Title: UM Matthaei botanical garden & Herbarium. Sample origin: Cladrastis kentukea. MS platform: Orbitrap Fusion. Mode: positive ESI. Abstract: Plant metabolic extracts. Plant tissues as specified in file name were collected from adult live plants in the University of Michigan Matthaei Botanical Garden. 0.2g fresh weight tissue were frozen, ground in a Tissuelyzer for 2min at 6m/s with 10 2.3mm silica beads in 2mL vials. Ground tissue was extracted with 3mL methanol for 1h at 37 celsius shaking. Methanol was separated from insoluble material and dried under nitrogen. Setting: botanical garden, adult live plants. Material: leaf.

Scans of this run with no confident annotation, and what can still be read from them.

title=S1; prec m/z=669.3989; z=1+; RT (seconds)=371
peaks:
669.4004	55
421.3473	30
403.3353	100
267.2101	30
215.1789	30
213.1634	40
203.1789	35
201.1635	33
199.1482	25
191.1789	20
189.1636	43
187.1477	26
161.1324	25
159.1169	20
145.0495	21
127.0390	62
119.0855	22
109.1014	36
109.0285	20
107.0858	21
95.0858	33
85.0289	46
Best ion formula, uncertain: C39H57O9+. Estimated probability 0.77.
Assigned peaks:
  669.4004: C39H57O9+ (precursor)
  421.3473: C30H45O+
  403.3353: C30H43+
  267.2101: C20H27+
  215.1789: C16H23+
  213.1634: C16H21+
  203.1789: C15H23+
  201.1635: C15H21+
  199.1482: C15H19+
  191.1789: C14H23+
  189.1636: C14H21+
  187.1477: C14H19+
  161.1324: C12H17+
  159.1169: C12H15+
  145.0495: C6H9O4+
  127.0390: C6H7O3+
  119.0855: C9H11+
  109.1014: C8H13+
  109.0285: C6H5O2+
  107.0858: C8H11+
  95.0858: C7H11+
  85.0289: C4H5O2+

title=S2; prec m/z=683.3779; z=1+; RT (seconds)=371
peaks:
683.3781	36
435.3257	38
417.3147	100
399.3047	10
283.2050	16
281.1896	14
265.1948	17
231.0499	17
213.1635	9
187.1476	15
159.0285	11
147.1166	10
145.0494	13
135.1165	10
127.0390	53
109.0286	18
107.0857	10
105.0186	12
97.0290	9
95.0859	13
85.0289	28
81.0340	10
Best ion formula, uncertain: C39H55O10+. This ion alone may not settle the call. Estimated probability 0.87.
Assigned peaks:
  683.3781: C39H55O10+ (precursor)
  435.3257: C30H43O2+
  417.3147: C30H41O+
  399.3047: C30H39+
  283.2050: C20H27O+
  281.1896: C20H25O+
  265.1948: C20H25+
  231.0499: C9H11O7+
  213.1635: C16H21+
  187.1476: C14H19+
  159.0285: C6H7O5+
  147.1166: C11H15+
  145.0494: C6H9O4+
  135.1165: C10H15+
  127.0390: C6H7O3+
  109.0286: C6H5O2+
  107.0857: C8H11+
  105.0186: C3H5O4+
  97.0290: C5H5O2+
  95.0859: C7H11+
  85.0289: C4H5O2+
  81.0340: C5H5O+

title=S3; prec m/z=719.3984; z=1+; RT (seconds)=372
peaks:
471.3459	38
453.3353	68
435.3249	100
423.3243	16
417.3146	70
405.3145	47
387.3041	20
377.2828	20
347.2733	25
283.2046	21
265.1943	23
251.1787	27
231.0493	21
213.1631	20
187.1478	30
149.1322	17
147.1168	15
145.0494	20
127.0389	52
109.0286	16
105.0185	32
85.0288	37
Best ion formula, uncertain: C39H59O12+. Estimated probability 0.78.
Assigned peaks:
  471.3459: C30H47O4+
  453.3353: C30H45O3+
  435.3249: C30H43O2+
  423.3243: C29H43O2+
  417.3146: C30H41O+
  405.3145: C29H41O+
  387.3041: C29H39+
  377.2828: C27H37O+
  347.2733: C26H35+
  283.2046: C20H27O+
  265.1943: C20H25+
  251.1787: C19H23+
  231.0493: C9H11O7+
  213.1631: C16H21+
  187.1478: C14H19+
  149.1322: C11H17+
  147.1168: C11H15+
  145.0494: C6H9O4+
  127.0389: C6H7O3+
  109.0286: C6H5O2+
  105.0185: C3H5O4+
  85.0288: C4H5O2+

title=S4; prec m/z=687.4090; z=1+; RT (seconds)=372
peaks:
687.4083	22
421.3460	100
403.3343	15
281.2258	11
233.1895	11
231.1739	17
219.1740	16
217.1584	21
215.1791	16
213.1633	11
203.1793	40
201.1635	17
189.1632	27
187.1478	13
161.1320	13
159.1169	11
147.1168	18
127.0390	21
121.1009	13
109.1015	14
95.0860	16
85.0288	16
Best ion formula, uncertain: C39H59O10+. Estimated probability 0.81.
Assigned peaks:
  687.4083: C39H59O10+ (precursor)
  421.3460: C30H45O+
  403.3343: C30H43+
  281.2258: C21H29+
  233.1895: C16H25O+
  231.1739: C16H23O+
  219.1740: C15H23O+
  217.1584: C15H21O+
  215.1791: C16H23+
  213.1633: C16H21+
  203.1793: C15H23+
  201.1635: C15H21+
  189.1632: C14H21+
  187.1478: C14H19+
  161.1320: C12H17+
  159.1169: C12H15+
  147.1168: C11H15+
  127.0390: C6H7O3+
  109.1015: C8H13+
  95.0860: C7H11+
  85.0288: C4H5O2+

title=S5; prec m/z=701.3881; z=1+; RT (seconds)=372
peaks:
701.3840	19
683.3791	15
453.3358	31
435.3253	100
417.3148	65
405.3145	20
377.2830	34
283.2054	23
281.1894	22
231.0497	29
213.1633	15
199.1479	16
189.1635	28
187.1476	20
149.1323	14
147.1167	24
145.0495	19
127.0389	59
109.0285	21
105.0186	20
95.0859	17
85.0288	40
Best ion formula, uncertain: C39H57O11+. Estimated probability 0.90.
Assigned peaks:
  701.3840: C39H57O11+ (precursor)
  683.3791: C39H55O10+
  453.3358: C30H45O3+
  435.3253: C30H43O2+
  417.3148: C30H41O+
  405.3145: C29H41O+
  377.2830: C27H37O+
  283.2054: C20H27O+
  281.1894: C20H25O+
  231.0497: C9H11O7+
  213.1633: C16H21+
  199.1479: C15H19+
  189.1635: C14H21+
  187.1476: C14H19+
  149.1323: C11H17+
  147.1167: C11H15+
  145.0495: C6H9O4+
  127.0389: C6H7O3+
  109.0285: C6H5O2+
  105.0186: C3H5O4+
  95.0859: C7H11+
  85.0288: C4H5O2+

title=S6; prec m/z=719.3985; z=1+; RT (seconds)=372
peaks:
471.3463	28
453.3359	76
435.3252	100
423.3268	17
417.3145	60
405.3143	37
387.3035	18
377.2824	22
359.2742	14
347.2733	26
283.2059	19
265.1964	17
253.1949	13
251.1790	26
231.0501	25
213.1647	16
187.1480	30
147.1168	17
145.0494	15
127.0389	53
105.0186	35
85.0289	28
Best ion formula, uncertain: C39H59O12+. Estimated probability 0.78.
Assigned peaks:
  471.3463: C30H47O4+
  453.3359: C30H45O3+
  435.3252: C30H43O2+
  423.3268: C29H43O2+
  417.3145: C30H41O+
  405.3143: C29H41O+
  387.3035: C29H39+
  377.2824: C27H37O+
  359.2742: C27H35+
  347.2733: C26H35+
  283.2059: C20H27O+
  253.1949: C19H25+
  251.1790: C19H23+
  231.0501: C9H11O7+
  187.1480: C14H19+
  147.1168: C11H15+
  145.0494: C6H9O4+
  127.0389: C6H7O3+
  105.0186: C3H5O4+
  85.0289: C4H5O2+

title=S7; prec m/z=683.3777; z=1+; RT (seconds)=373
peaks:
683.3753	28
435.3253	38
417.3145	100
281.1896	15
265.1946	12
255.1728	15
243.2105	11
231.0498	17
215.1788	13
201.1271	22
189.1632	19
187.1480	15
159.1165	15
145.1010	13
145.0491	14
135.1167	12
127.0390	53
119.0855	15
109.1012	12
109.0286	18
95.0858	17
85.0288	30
Best ion formula, uncertain: C39H55O10+. This ion alone may not settle the call. Estimated probability 0.87.
Assigned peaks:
  683.3753: C39H55O10+ (precursor)
  435.3253: C30H43O2+
  417.3145: C30H41O+
  281.1896: C20H25O+
  265.1946: C20H25+
  243.2105: C18H27+
  231.0498: C9H11O7+
  215.1788: C16H23+
  201.1271: C14H17O+
  189.1632: C14H21+
  187.1480: C14H19+
  159.1165: C12H15+
  145.1010: C11H13+
  145.0491: C6H9O4+
  135.1167: C10H15+
  127.0390: C6H7O3+
  119.0855: C9H11+
  109.1012: C8H13+
  109.0286: C6H5O2+
  95.0858: C7H11+
  85.0288: C4H5O2+

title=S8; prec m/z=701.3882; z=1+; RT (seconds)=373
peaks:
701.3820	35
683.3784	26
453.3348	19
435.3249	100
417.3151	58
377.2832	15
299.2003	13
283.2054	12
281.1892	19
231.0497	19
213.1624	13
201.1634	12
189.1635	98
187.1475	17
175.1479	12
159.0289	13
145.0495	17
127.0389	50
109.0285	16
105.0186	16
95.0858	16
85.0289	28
Best ion formula, uncertain: C39H57O11+. Estimated probability 0.90.
Assigned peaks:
  701.3820: C39H57O11+ (precursor)
  683.3784: C39H55O10+
  453.3348: C30H45O3+
  435.3249: C30H43O2+
  417.3151: C30H41O+
  377.2832: C27H37O+
  299.2003: C20H27O2+
  283.2054: C20H27O+
  281.1892: C20H25O+
  231.0497: C9H11O7+
  201.1634: C15H21+
  189.1635: C14H21+
  187.1475: C14H19+
  175.1479: C13H19+
  159.0289: C6H7O5+
  145.0495: C6H9O4+
  127.0389: C6H7O3+
  109.0285: C6H5O2+
  105.0186: C3H5O4+
  95.0858: C7H11+
  85.0289: C4H5O2+

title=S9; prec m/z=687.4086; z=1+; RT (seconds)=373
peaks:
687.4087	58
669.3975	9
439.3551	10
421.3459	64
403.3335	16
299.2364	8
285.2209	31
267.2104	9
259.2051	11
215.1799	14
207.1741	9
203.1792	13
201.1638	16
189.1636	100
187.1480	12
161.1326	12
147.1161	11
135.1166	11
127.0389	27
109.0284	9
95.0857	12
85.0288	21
Best ion formula, uncertain: C39H59O10+. Estimated probability 0.81.
Assigned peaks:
  687.4087: C39H59O10+ (precursor)
  669.3975: C39H57O9+
  439.3551: C30H47O2+
  421.3459: C30H45O+
  299.2364: C21H31O+
  285.2209: C20H29O+
  267.2104: C20H27+
  259.2051: C18H27O+
  215.1799: C16H23+
  207.1741: C14H23O+
  203.1792: C15H23+
  201.1638: C15H21+
  189.1636: C14H21+
  187.1480: C14H19+
  161.1326: C12H17+
  147.1161: C11H15+
  135.1166: C10H15+
  127.0389: C6H7O3+
  109.0284: C6H5O2+
  95.0857: C7H11+
  85.0288: C4H5O2+

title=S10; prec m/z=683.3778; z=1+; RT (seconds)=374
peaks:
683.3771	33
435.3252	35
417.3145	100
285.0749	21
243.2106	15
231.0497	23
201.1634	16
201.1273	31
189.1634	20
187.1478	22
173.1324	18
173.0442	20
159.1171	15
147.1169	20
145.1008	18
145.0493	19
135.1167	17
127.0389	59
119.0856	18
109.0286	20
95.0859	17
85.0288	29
Best ion formula, uncertain: C39H55O10+. This ion alone may not settle the call. Estimated probability 0.87.
Assigned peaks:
  683.3771: C39H55O10+ (precursor)
  435.3252: C30H43O2+
  417.3145: C30H41O+
  285.0749: C16H13O5+
  243.2106: C18H27+
  231.0497: C9H11O7+
  201.1634: C15H21+
  201.1273: C14H17O+
  189.1634: C14H21+
  187.1478: C14H19+
  173.1324: C13H17+
  173.0442: C7H9O5+
  159.1171: C12H15+
  147.1169: C11H15+
  145.1008: C11H13+
  145.0493: C6H9O4+
  135.1167: C10H15+
  127.0389: C6H7O3+
  119.0856: C9H11+
  109.0286: C6H5O2+
  95.0859: C7H11+
  85.0288: C4H5O2+

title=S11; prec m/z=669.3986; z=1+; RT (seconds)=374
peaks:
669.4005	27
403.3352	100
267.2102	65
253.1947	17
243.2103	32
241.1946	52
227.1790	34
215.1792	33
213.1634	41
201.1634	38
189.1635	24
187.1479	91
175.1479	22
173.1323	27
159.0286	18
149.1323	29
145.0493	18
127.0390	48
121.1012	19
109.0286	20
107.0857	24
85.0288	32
Best ion formula, uncertain: C39H57O9+. Estimated probability 0.77.
Assigned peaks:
  669.4005: C39H57O9+ (precursor)
  403.3352: C30H43+
  267.2102: C20H27+
  253.1947: C19H25+
  243.2103: C18H27+
  241.1946: C18H25+
  227.1790: C17H23+
  215.1792: C16H23+
  213.1634: C16H21+
  201.1634: C15H21+
  189.1635: C14H21+
  187.1479: C14H19+
  175.1479: C13H19+
  173.1323: C13H17+
  159.0286: C6H7O5+
  149.1323: C11H17+
  145.0493: C6H9O4+
  127.0390: C6H7O3+
  109.0286: C6H5O2+
  107.0857: C8H11+
  85.0288: C4H5O2+

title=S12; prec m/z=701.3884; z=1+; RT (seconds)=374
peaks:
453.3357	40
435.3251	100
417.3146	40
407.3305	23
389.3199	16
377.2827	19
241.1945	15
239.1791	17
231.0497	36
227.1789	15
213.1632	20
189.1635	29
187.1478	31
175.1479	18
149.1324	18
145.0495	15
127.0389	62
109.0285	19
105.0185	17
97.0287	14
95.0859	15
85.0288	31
Best ion formula, uncertain: C39H57O11+. Estimated probability 0.90.
Assigned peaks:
  453.3357: C30H45O3+
  435.3251: C30H43O2+
  417.3146: C30H41O+
  407.3305: C29H43O+
  389.3199: C29H41+
  377.2827: C27H37O+
  241.1945: C18H25+
  239.1791: C18H23+
  231.0497: C9H11O7+
  227.1789: C17H23+
  213.1632: C16H21+
  189.1635: C14H21+
  187.1478: C14H19+
  175.1479: C13H19+
  149.1324: C11H17+
  145.0495: C6H9O4+
  127.0389: C6H7O3+
  109.0285: C6H5O2+
  105.0185: C3H5O4+
  97.0287: C5H5O2+
  95.0859: C7H11+
  85.0288: C4H5O2+

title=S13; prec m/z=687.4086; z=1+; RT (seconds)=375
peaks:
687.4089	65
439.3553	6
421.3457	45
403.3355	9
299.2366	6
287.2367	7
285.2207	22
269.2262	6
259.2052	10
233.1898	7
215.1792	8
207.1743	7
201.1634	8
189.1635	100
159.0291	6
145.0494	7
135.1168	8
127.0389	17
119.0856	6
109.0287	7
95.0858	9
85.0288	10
Best ion formula, uncertain: C39H59O10+. Estimated probability 0.81.
Assigned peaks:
  687.4089: C39H59O10+ (precursor)
  439.3553: C30H47O2+
  421.3457: C30H45O+
  403.3355: C30H43+
  299.2366: C21H31O+
  287.2367: C20H31O+
  285.2207: C20H29O+
  269.2262: C20H29+
  259.2052: C18H27O+
  233.1898: C16H25O+
  215.1792: C16H23+
  207.1743: C14H23O+
  201.1634: C15H21+
  189.1635: C14H21+
  159.0291: C6H7O5+
  145.0494: C6H9O4+
  135.1168: C10H15+
  127.0389: C6H7O3+
  119.0856: C9H11+
  109.0287: C6H5O2+
  95.0858: C7H11+
  85.0288: C4H5O2+

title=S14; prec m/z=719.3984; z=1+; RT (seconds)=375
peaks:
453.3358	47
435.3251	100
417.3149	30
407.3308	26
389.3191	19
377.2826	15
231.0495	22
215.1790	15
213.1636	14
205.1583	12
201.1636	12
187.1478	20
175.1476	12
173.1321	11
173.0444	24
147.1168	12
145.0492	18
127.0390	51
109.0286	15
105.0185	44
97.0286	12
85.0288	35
Best ion formula, uncertain: C39H59O12+. Estimated probability 0.78.
Assigned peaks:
  453.3358: C30H45O3+
  435.3251: C30H43O2+
  417.3149: C30H41O+
  407.3308: C29H43O+
  389.3191: C29H41+
  377.2826: C27H37O+
  231.0495: C9H11O7+
  215.1790: C16H23+
  213.1636: C16H21+
  205.1583: C14H21O+
  201.1636: C15H21+
  187.1478: C14H19+
  175.1476: C13H19+
  173.1321: C13H17+
  173.0444: C7H9O5+
  147.1168: C11H15+
  145.0492: C6H9O4+
  127.0390: C6H7O3+
  109.0286: C6H5O2+
  105.0185: C3H5O4+
  97.0286: C5H5O2+
  85.0288: C4H5O2+

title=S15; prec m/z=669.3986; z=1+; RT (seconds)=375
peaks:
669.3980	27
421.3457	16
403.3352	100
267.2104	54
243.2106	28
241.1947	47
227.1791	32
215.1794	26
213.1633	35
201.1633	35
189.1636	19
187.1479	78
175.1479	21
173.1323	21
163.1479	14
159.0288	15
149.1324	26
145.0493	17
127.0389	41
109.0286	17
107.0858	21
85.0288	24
Best ion formula, uncertain: C39H57O9+. Estimated probability 0.77.
Assigned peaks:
  669.3980: C39H57O9+ (precursor)
  421.3457: C30H45O+
  403.3352: C30H43+
  267.2104: C20H27+
  243.2106: C18H27+
  241.1947: C18H25+
  227.1791: C17H23+
  215.1794: C16H23+
  213.1633: C16H21+
  201.1633: C15H21+
  189.1636: C14H21+
  187.1479: C14H19+
  175.1479: C13H19+
  173.1323: C13H17+
  163.1479: C12H19+
  159.0288: C6H7O5+
  149.1324: C11H17+
  145.0493: C6H9O4+
  127.0389: C6H7O3+
  109.0286: C6H5O2+
  107.0858: C8H11+
  85.0288: C4H5O2+
